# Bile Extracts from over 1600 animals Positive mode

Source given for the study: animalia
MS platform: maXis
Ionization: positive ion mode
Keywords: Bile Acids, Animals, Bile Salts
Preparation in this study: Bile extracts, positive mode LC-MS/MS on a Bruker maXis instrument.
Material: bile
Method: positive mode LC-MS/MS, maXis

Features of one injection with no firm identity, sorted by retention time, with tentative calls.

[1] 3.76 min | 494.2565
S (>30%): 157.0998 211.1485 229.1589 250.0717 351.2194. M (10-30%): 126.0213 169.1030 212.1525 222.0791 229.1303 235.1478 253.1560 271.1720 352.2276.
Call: Best ion formula, uncertain: C26H40NO6S+. A better scan would help confirm this.
Annotated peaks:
  271.1720: C15H27O2S+
  253.1560: C18H21O+
  235.1478: C18H19+
  222.0791: C8H16NO4S+
  211.1485: C16H19+
  169.1030: C10H17S+
  157.0998: C12H13+
  126.0213: C2H8NO3S+

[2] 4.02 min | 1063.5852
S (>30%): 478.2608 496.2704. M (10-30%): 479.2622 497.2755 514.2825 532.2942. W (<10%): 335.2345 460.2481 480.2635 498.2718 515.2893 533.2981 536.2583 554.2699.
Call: Likely formula C26H45NO8S ([2M+H]+, ion C52H91N2O16S2+). Likely class: Steroids and steroid derivatives. This ion alone may not settle the call.

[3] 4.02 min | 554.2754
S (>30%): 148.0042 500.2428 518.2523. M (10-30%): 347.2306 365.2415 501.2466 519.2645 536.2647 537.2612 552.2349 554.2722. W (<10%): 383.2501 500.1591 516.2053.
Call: [M+Na]+ of C26H45NO8S; a weak lead is CC(CC(O)C(=O)NCCS(=O)(=O)O)C1CCC2C3C(O)CC4CC(O)CCC4(C)C3CC(O)C12C or something close to it. Likely class: Steroids and steroid derivatives.
Annotated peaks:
  554.2722: C26H45NNaO8S+ precursor
  536.2647: C26H43NNaO7S+ (loss of H2O)
Structure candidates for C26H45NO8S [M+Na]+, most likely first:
  39% CC(CC(O)C(=O)NCCS(=O)(=O)O)C1CCC2C3C(O)CC4CC(O)CCC4(C)C3CC(O)C12C
  5% CC(CC(O)C(=O)NCCS(=O)(=O)O)C1CC(O)C2C3C(O)CC4CC(O)CCC4(C)C3CCC12C
  56% none of these

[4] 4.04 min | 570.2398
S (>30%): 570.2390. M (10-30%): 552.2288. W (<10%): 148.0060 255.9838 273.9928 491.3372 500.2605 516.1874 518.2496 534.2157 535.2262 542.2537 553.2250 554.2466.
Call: Mass differences fit H2O to 552.2288, 2 H2O to 534.2157.

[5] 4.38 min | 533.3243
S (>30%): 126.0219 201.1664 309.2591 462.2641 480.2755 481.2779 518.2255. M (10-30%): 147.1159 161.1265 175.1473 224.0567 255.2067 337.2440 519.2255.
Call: [M+NH4]+ of C26H45NO7S; best candidate, uncertain: CC(CC(O)C(=O)NCCS(=O)(=O)O)C1CCC2C3C(O)CC4CC(O)CCC4(C)C3CCC12C. Likely class: Steroids and steroid derivatives.
Annotated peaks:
  480.2755: C26H42NO5S+ (loss of 2 H2O + NH3)
  462.2641: C26H40NO4S+ (loss of H9NO3)
  255.2067: C14H27N2O2+
  201.1664: C12H25S+
  175.1473: C13H19+
  161.1265: C7H17N2O2+
  147.1159: C11H15+
  126.0219: C2H8NO3S+
Structure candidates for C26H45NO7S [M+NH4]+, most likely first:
  57% CC(CC(O)C(=O)NCCS(=O)(=O)O)C1CCC2C3C(O)CC4CC(O)CCC4(C)C3CCC12C
  3% CC(O)(CCC(=O)NCCS(=O)(=O)O)C1CCC2C3C(O)CC4CC(O)CCC4(C)C3CCC21C (in silico)
  40% none of these

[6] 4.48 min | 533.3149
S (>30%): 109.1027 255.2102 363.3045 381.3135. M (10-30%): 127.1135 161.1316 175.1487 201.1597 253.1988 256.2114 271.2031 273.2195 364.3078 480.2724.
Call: Likely formula C27H48O8S ([M+H]+, ion C27H49O8S+). Likely class: Steroids and steroid derivatives. A better scan would help confirm this.
Annotated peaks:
  381.3135: C24H45OS+
  363.3045: C24H43S+
  273.2195: C19H29O+
  271.2031: C19H27O+
  255.2102: C19H27+
  253.1988: C16H29S+
  175.1487: C13H19+
  161.1316: C12H17+
  109.1027: C8H13+

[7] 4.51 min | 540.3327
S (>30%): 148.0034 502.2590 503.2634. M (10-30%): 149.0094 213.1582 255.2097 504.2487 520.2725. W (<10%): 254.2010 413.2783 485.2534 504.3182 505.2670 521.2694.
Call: Best ion formula, uncertain: C29H50NO6S+. A better scan would help confirm this. Much of the strong signal is not assigned to this ion.

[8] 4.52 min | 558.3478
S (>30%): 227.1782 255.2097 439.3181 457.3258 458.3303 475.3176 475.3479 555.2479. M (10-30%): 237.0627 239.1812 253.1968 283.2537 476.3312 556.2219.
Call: Best ion formula, uncertain: C29H52NO7S+. A better scan would help confirm this.
Annotated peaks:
  475.3479: C26H51O5S+ (loss of C3HNO2)
  457.3258: C29H45O4+
  439.3181: C26H47O3S+
  255.2097: C19H27+
  227.1782: C17H23+
Structure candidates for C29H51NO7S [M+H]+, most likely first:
  14% CC(CCCC(C)C1CCC2C3C(O)CC4CC(O)CCC4(C)C3CC(O)C12C)C(=O)NCCS(=O)(=O)O
  3% CC(CCCC(C)C1C(O)CC2C3C(O)CC4CC(O)CCC4(C)C3CCC21C)C(=O)NCCS(=O)(=O)O (in silico)
  3% CC(CCCC(C)C1CCC2C3C(O)CC4CC(O)CC(O)C4(C)C3CCC12C)C(=O)NCCS(=O)(=O)O
  80% none of these
